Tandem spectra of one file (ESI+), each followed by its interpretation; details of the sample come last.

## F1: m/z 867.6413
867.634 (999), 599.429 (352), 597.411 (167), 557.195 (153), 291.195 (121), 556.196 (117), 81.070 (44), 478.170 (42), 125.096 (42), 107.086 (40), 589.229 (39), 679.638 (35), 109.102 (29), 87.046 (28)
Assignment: By mass alone: 125.096 C8H13O+, 109.102 C8H13+, 107.086 C8H11+, 81.070 C6H9+. Observed at 10.8 min.

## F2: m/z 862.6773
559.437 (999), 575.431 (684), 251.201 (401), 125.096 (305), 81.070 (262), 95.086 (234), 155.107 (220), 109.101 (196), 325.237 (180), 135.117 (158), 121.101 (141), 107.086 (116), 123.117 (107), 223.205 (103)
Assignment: By mass alone: 155.107 C9H15O2+, 135.117 C10H15+, 125.096 C8H13O+, 123.117 C9H15+, 121.101 C9H13+, 109.101 C8H13+, 107.086 C8H11+, 95.086 C7H11+, 81.070 C6H9+. Observed at 10.7 min.

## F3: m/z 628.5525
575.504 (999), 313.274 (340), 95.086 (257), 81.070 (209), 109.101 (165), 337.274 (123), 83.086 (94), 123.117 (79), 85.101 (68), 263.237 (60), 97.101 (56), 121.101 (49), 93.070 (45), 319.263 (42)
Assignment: Tentative composition C37H74NO6+. Observed at 10.8 min.
Fragment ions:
81.070: C6H9+
83.086: C6H11+
85.101: C6H13+
93.070: C7H9+
95.086: C7H11+
97.101: C7H13+
109.101: C8H13+
121.101: C9H13+
123.117: C9H15+
263.237: C18H31O+
313.274: C19H37O3+
319.263: C21H35O2+
337.274: C21H37O3+
575.504: C37H67O4+ loss of 2 H2O + NH3

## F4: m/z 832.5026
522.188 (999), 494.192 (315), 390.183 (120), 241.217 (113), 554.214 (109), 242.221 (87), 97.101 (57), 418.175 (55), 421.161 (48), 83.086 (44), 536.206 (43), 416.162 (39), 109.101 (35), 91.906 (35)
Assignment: Tentative composition C38H70N7O13+. The call may need more than this one scan. Observed at 11.0 min.

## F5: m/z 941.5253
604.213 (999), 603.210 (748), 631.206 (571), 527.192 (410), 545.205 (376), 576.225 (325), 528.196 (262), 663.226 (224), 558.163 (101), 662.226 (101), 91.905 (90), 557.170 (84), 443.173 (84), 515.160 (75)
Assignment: [M+NH4]+ of C47H73NO17; a weak lead is CC1C=CC=CC=CC=CC=CC=CC=CC(OC2OC(C)C(O)C(N)C2O)CC2OC(O)(CC(O)CC(O)CC(O)CC(O)CC(O)CC(=O)OC(C)C(C)C1O)CC(O)C2C(=O)O or something close to it. Observed at 11.2 min.
Fragment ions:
527.192: C16H35N2O17+
528.196: C23H32N2O12+•
604.213: C25H36N2O15+•
663.226: C27H39N2O17+

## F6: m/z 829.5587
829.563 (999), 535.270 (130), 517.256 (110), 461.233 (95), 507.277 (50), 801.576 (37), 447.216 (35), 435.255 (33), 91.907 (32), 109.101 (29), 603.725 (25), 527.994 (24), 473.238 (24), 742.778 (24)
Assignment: By mass alone: 109.101 C8H13+. Observed at 11.2 min.

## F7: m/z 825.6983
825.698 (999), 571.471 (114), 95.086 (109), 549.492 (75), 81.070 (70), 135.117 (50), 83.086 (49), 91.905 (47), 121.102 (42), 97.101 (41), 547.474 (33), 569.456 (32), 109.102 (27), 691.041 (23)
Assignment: Tentative composition C51H94NaO6+. Observed at 10.7 min.
Fragment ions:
81.070: C6H9+
83.086: C6H11+
95.086: C7H11+
97.101: C7H13+
109.102: C8H13+
121.102: C9H13+
135.117: C10H15+
547.474: C35H63O4+
569.456: C35H62NaO4+
825.698: C51H94NaO6+ precursor

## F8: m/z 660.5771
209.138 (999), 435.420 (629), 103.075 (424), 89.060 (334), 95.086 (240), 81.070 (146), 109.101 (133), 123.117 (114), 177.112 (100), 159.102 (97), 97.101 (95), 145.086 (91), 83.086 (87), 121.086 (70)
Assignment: Ranked ion formulas (unconfirmed): C38H78NO7+ (83% of fragment height). If C38H78NO7+: fragment formulas: 209.138 C9H21O5+, 159.102 C8H15O3+, 145.086 C7H13O3+, 123.117 C9H15+, 121.086 C5H13O3+, 109.101 C8H13+, 103.075 C5H11O2+, 97.101 C7H13+, 95.086 C7H11+, 83.086 C6H11+, 81.070 C6H9+. Observed at 10.7 min.

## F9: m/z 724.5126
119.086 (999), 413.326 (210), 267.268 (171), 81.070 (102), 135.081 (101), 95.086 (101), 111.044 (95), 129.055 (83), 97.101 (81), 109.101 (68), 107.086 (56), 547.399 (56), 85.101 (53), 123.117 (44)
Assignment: Ranked ion formulas (unconfirmed): C37H75NO10P+ (97% of fragment height); C39H70N3O9+ (97% of fragment height). If C37H75NO10P+: fragment formulas: 413.326 C24H45O5+, 267.268 C18H35O+, 135.081 C9H11O+, 129.055 C6H9O3+, 123.117 C9H15+, 119.086 C9H11+, 111.044 C6H7O2+, 109.101 C8H13+, 107.086 C8H11+, 97.101 C7H13+, 95.086 C7H11+, 85.101 C6H13+, 81.070 C6H9+. Observed at 10.6 min.

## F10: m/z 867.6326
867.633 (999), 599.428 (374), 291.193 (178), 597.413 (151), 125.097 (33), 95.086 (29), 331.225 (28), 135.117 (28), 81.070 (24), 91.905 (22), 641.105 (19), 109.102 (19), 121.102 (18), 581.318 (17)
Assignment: By mass alone: 135.117 C10H15+, 125.097 C8H13O+, 109.102 C8H13+, 95.086 C7H11+, 81.070 C6H9+. Observed at 10.7 min.

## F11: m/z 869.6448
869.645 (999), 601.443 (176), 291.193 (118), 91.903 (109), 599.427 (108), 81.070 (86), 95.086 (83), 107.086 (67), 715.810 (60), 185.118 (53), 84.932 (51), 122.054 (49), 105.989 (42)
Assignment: By mass alone: 107.086 C8H11+, 95.086 C7H11+, 81.070 C6H9+. Observed at 10.9 min.

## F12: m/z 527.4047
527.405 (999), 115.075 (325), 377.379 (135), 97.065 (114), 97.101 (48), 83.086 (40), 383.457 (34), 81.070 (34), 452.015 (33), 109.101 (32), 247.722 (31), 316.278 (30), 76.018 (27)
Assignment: By mass alone: 115.075 C6H11O2+, 109.101 C8H13+, 97.101 C7H13+, 97.065 C6H9O+, 83.086 C6H11+, 81.070 C6H9+. Ranked ion formulas (unconfirmed): C29H55N2O6+ (81% of fragment height). Observed at 10.7 min.

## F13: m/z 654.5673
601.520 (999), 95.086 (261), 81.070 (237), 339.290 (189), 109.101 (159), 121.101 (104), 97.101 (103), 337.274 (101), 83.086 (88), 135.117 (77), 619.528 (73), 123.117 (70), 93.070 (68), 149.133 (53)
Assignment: Likely formula C39H72O6 ([M+NH4]+, ion C39H76NO6+). Observed at 10.9 min.
Fragment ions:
81.070: C6H9+
83.086: C6H11+
93.070: C7H9+
95.086: C7H11+
97.101: C7H13+
109.101: C8H13+
121.101: C9H13+
123.117: C9H15+
135.117: C10H15+
149.133: C11H17+
337.274: C21H37O3+
339.290: C21H39O3+
601.520: C39H69O4+ loss of 2 H2O + NH3
619.528: C39H71O5+ loss of H2O + NH3

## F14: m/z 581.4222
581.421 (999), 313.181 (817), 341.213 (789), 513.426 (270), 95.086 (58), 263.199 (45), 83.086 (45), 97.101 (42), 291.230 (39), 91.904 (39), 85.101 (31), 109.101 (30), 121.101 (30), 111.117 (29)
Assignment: By mass alone: 97.101 C7H13+, 95.086 C7H11+, 83.086 C6H11+. Observed at 11.1 min.

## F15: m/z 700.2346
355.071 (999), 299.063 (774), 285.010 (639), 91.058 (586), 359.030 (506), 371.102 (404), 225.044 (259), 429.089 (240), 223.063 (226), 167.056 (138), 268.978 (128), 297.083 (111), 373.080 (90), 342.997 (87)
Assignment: Reads as siloxane background ion. Observed at 11.1 min.

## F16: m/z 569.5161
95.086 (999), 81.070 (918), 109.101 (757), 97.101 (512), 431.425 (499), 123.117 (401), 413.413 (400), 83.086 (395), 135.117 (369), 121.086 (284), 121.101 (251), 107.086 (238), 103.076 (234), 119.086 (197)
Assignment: Tentative composition C35H69O5+. Observed at 10.9 min.
Fragment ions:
81.070: C6H9+
83.086: C6H11+
95.086: C7H11+
97.101: C7H13+
103.076: C5H11O2+
107.086: C8H11+
109.101: C8H13+
119.086: C9H11+
121.086: C5H13O3+
121.101: C9H13+
123.117: C9H15+
135.117: C10H15+

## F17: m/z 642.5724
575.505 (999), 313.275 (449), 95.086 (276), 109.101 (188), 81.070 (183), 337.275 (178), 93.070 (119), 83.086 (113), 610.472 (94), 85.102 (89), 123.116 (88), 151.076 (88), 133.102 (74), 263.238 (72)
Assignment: By mass alone: 151.076 C9H11O2+, 133.102 C10H13+, 123.116 C9H15+, 109.101 C8H13+, 95.086 C7H11+, 93.070 C7H9+, 85.102 C6H13+, 83.086 C6H11+, 81.070 C6H9+. Observed at 10.9 min.

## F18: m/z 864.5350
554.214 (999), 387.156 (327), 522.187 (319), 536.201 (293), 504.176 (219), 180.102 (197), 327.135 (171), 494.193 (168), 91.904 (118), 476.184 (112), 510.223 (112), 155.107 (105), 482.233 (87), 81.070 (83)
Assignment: By mass alone: 155.107 C9H15O2+, 81.070 C6H9+. Observed at 10.6 min.

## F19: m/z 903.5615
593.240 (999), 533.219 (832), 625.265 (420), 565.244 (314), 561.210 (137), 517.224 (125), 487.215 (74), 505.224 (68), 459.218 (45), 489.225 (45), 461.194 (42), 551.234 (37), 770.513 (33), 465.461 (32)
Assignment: Tentative composition C55H75N4O7+. Class: Tetrapyrroles and derivatives. Observed at 10.8 min.
Fragment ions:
533.219: C32H29N4O4+
565.244: C33H33N4O5+
593.240: C34H33N4O6+
625.265: C35H37N4O7+

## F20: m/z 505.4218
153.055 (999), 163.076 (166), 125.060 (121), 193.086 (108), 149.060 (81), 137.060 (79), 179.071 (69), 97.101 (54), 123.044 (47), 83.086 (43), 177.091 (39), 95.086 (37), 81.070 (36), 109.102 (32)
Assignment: By mass alone: 153.055 C8H9O3+, 125.060 C7H9O2+, 97.101 C7H13+. Observed at 10.7 min.

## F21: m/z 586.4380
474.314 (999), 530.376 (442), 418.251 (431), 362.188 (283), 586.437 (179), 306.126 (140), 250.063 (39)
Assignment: Likely formula C36H60NO3P ([M+H]+, ion C36H61NO3P+). Observed at 11.1 min.
Structure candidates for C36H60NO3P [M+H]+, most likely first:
CCCCN(CCCC)P(=O)(Oc1ccc(C(C)(C)C)cc1C(C)(C)C)Oc1ccc(C(C)(C)C)cc1C(C)(C)C (in silico): 0.11
CC(C)(C)c1cc(C(C)(C)C)c(OP(N)(=O)Oc2c(C(C)(C)C)cc(C(C)(C)C)cc2C(C)(C)C)c(C(C)(C)C)c1 (in silico): 0.03
other: 0.86
Fragment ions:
306.126: C16H21NO3P+
362.188: C20H29NO3P+
418.251: C24H37NO3P+
474.314: C28H45NO3P+
530.376: C32H53NO3P+ loss of C4H8
586.437: C36H61NO3P+ precursor

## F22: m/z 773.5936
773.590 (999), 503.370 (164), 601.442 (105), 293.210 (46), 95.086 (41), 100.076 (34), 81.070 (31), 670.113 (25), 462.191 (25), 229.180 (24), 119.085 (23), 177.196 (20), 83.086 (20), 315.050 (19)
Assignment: By mass alone: 119.085 C9H11+, 100.076 C5H10NO+, 95.086 C7H11+, 83.086 C6H11+, 81.070 C6H9+. Observed at 10.9 min.

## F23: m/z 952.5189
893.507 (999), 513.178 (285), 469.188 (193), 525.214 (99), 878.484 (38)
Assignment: Tentative composition C51H79KNO13+. Observed at 11.0 min.
Structure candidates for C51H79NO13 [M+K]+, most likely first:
Rapamycin, COC1CC2CCC(C)C(O)(O2)C(=O)C(=O)N2CCCCC2C(=O)OC(C(C)CC2CCC(O)C(OC)C2)CC(=O)C(C)C=C(C)C(O)C(OC)C(=O)C(C)CC(C)C=CC=CC=C1C: 0.30
other: 0.70
Fragment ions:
513.178: C27H29O10+
525.214: C29H33O9+
893.507: C49H76KNO11+•

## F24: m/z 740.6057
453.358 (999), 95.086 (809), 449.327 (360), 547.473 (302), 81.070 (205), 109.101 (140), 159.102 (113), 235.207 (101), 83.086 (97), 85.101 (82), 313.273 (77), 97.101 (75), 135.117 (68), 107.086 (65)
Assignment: By mass alone: 159.102 C8H15O3+, 135.117 C10H15+, 109.101 C8H13+, 107.086 C8H11+, 97.101 C7H13+, 95.086 C7H11+, 85.101 C6H13+, 83.086 C6H11+, 81.070 C6H9+. Observed at 11.1 min.

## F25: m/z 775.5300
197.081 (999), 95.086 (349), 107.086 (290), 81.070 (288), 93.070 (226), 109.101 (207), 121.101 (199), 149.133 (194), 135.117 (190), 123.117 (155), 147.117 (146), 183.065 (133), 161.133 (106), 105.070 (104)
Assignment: By mass alone: 161.133 C12H17+, 149.133 C11H17+, 147.117 C11H15+, 135.117 C10H15+, 123.117 C9H15+, 121.101 C9H13+, 109.101 C8H13+, 107.086 C8H11+, 105.070 C8H9+, 95.086 C7H11+, 93.070 C7H9+, 81.070 C6H9+. Observed at 11.2 min.

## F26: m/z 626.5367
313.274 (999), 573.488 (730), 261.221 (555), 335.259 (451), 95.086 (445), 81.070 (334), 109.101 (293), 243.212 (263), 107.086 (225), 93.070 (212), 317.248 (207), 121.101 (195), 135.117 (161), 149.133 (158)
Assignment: Tentative composition C37H72NO6+. Observed at 10.6 min.
Fragment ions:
81.070: C6H9+
93.070: C7H9+
95.086: C7H11+
107.086: C8H11+
109.101: C8H13+
121.101: C9H13+
135.117: C10H15+
149.133: C11H17+
243.212: C18H27+
261.221: C18H29O+
313.274: C19H37O3+
317.248: C21H33O2+
335.259: C21H35O3+
573.488: C37H65O4+ loss of 2 H2O + NH3

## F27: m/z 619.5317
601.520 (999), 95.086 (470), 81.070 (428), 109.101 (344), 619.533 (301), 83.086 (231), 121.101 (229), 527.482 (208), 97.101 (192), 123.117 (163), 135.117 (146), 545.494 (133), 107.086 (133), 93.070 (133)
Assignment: Tentative composition C39H71O5+. Observed at 10.9 min.
Fragment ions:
81.070: C6H9+
83.086: C6H11+
93.070: C7H9+
95.086: C7H11+
97.101: C7H13+
107.086: C8H11+
109.101: C8H13+
121.101: C9H13+
123.117: C9H15+
135.117: C10H15+
527.482: C36H63O2+ loss of C3H8O3
545.494: C36H65O3+ loss of C3H6O2
601.520: C39H69O4+ loss of H2O
619.533: C39H71O5+ precursor

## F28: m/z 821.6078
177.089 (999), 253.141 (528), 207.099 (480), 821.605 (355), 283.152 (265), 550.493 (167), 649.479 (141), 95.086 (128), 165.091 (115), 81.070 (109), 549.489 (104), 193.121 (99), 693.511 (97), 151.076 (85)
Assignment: By mass alone: 151.076 C9H11O2+, 95.086 C7H11+, 81.070 C6H9+. Observed at 11.1 min.

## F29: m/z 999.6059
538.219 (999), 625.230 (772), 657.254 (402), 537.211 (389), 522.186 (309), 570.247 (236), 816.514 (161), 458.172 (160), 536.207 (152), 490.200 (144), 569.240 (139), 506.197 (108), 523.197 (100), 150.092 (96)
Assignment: By mass alone: 150.092 C9H12NO+. Observed at 11.0 min.

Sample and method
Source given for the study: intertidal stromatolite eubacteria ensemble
Mass spectrometer: Q Exactive
Preparation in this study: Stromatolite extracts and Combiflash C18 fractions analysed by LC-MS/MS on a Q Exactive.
Setting: intertidal pool
Project: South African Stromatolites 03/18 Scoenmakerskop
